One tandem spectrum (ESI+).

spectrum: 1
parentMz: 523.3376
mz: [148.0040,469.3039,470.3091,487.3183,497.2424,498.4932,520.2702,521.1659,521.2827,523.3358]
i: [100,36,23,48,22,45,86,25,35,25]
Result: Ion C28H47N2O7+, likely [M+H]+ of C28H46N2O7; structure open. Eluted at 352 s.

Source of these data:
Source: Mus musculus
Instrument: maXis 4G
Preparation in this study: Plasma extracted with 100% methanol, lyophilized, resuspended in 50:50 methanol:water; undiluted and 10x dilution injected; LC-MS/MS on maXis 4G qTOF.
Study design: Plasma from portal vein and peripheral blood of germ-free and specific-pathogen-free mice was profiled to see how the gut microbiota shapes circulating metabolites such as bile acids. Each sample was run undiluted and at 10x dilution.
Extract: methanol
Setting: specific-pathogen-free
Material: portal vein blood plasma
Dose: undiluted
Title: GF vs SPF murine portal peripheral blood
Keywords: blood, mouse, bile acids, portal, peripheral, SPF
